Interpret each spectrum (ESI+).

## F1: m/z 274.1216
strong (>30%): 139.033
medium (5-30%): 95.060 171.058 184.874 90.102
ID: Formula candidates: C11H20N3O3S+ (score 0.66, explains 67%). The first would be C11H19N3O3S as [M+H]+. Under C11H20N3O3S+: main product ions: 171.058 C7H11N2OS+, 139.033 C6H7N2S+, 95.060 C5H7N2+, 90.102 C3H12N3+. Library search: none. tR 342 s. Energy setting: 50.

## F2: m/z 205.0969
strong (>30%): 85.028 [C4H5O2+] 86.032 146.060 [C9H8NO+ loss of C2H5NO] 188.071 [C11H10NO2+ loss of NH3] 118.065 [C8H8N+ (piece *c1c[nH]c2ccccc12)]
medium (5-30%): 144.082 60.081 94.084 147.045 161.023
ID: [M+H]+ of C11H12N2O2, probably Tryptophan, NC(Cc1c[nH]c2ccccc12)C(=O)O. Likely class: Indoles and derivatives. This scan alone may not settle the call. The spectrum may be mixed. tR 342 s. Energy setting: 50.
Possible structures for C11H12N2O2 [M+H]+ (probability): Tryptophan, NC(Cc1c[nH]c2ccccc12)C(=O)O 76%; something else 24%

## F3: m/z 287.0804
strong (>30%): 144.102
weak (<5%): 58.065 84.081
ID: Tentative composition C9H21O6P2+. This scan alone may not settle the call. Much of the strong signal is not assigned to this ion. The spectrum may be mixed. tR 342 s. Energy setting: 50.

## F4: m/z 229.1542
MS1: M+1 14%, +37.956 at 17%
strong (>30%): 229.154 [C11H21N2O3+ precursor] 70.065 [C4H8N+] 142.086 [C7H12NO2+ loss of C4H9NO]
medium (5-30%): 60.081 [C3H10N+] 58.065 [C3H8N+]
weak (<5%): 114.055 [C5H8NO2+] 124.076 [C7H10NO+] 59.073 96.080 [C6H10N+] 71.958 220.157 120.039 165.192
ID: [M]+ of C11H21N2O3; best candidate, uncertain: Tmap, CC(C(=O)N1CCCC1C(=O)[O-])[N+](C)(C)C. Likely class: Carboxylic acids and derivatives. tR 343 s. Energy setting: 50.
Possible structures for C11H20N2O3 [M]+ (probability): Tmap, CC(C(=O)N1CCCC1C(=O)[O-])[N+](C)(C)C 69%; something else 31%

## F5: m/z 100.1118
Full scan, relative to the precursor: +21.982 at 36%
strong (>30%): 100.112 [C6H14N+ precursor] 83.086 [C6H11+ loss of NH3]
medium (5-30%): 69.054
ID: Ion formula C6H14N+; adduct and structure open. This scan alone may not settle the call. tR 343 s. Energy setting: 50.

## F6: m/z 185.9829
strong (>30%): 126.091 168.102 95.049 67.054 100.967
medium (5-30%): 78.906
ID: Reads as inorganic or metal-containing ion. This scan alone may not settle the call. The spectrum may be mixed. tR 343 s. Energy setting: 50.

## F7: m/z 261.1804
strong (>30%): 144.102 [C7H14NO2+]
medium (5-30%): 118.086 [C5H12NO2+] 206.040 85.011
ID: Ion C12H25N2O4+, likely [M+H]+ of C12H24N2O4; structure open. Likely class: Carboxylic acids and derivatives. tR 344 s. Energy setting: 50.

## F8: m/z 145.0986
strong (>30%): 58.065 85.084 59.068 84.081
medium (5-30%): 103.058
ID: Fragments with one fitting formula: 84.081 C5H10N+, 58.065 C3H8N+. Formula: undetermined. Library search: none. The spectrum may be mixed. tR 344 s. Energy setting: 50.

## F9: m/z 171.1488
strong (>30%): 72.044 [C3H6NO+ loss of C6H13N] 46.065 [C2H8N+] 89.071 [C3H9N2O+ loss of C6H10] 171.150 [C9H19N2O+ precursor] 55.054 [C4H7+]
medium (5-30%): 99.002 49.051 59.914
ID: [M+H]+ of C9H18N2O, probably 3-Cyclohexyl-1,1-dimethylurea, CN(C)C(=O)NC1CCCCC1. Likely class: Organic carbonic acids and derivatives. tR 344 s. Energy setting: 50.
Possible structures for C9H18N2O [M+H]+ (probability): 3-Cyclohexyl-1,1-dimethylurea, CN(C)C(=O)NC1CCCCC1 89%; something else 11%

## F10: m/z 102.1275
strong (>30%): 102.128 [C6H16N+ precursor]
medium (5-30%): 58.065 [C3H8N+ loss of C3H8] 46.065 [C2H8N+ loss of C4H8] 41.978 74.951
ID: Ion C6H16N+, likely [M+H]+ of C6H15N; structure open. tR 345 s. Energy setting: 50.
Possible structures for C6H15N [M+H]+ (probability): Triethylamine, CCN(CC)CC 35%; 1,3-Dimethylbutylamine, CC(C)CC(C)N 11%; hexylamine, CCCCCCN 6%; something else 48%

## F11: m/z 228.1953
strong (>30%): 142.086 [C7H12NO2+ loss of C6H14] 50.990 67.054 [C5H7+]
ID: Tentative composition C13H26NO2+. tR 345 s. Energy setting: 50.

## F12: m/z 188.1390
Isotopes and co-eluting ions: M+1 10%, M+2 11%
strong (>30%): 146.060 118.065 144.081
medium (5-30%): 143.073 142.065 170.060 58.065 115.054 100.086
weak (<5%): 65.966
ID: Fragments with one fitting formula: 58.065 C3H8N+. Formula: undetermined. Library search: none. tR 345 s. Energy setting: 50.

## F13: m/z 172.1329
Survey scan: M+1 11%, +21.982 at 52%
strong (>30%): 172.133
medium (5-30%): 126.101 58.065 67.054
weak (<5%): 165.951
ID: Ion C9H18NO2+, likely [M+H]+ of C9H17NO2; structure open. tR 345 s. Energy setting: 50.

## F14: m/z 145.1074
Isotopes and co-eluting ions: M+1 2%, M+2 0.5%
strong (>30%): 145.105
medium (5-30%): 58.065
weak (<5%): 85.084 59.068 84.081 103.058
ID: Fragments with one fitting formula: 58.065 C3H8N+. Formula: undetermined. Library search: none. tR 345 s. Energy setting: 50.

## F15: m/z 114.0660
strong (>30%): 114.066 [C4H8N3O+ precursor] 44.049 [C2H6N+ loss of C2H2N2O]
medium (5-30%): 68.050 86.071 [C3H8N3+ loss of CO]
ID: [M+H]+ of C4H7N3O, probably Creatinine, CN1CC(=O)NC1=N. tR 346 s. Energy setting: 50.
Possible structures for C4H7N3O [M+H]+ (probability): Creatinine, CN1CC(=O)NC1=N 85%; something else 15%

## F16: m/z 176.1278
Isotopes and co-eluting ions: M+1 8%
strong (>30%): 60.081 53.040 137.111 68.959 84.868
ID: Ion formula C8H18NO3+; adduct and structure open. Much of the strong signal is not assigned to this ion. tR 346 s. Energy setting: 50.

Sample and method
Source: Homo sapiens (uninfected)
Instrument: Thermo Orbitrap Exploris 240
Health: uninfected
Treatment: vehicle (DMSO)
Time: 12 h
Material: red blood cells
This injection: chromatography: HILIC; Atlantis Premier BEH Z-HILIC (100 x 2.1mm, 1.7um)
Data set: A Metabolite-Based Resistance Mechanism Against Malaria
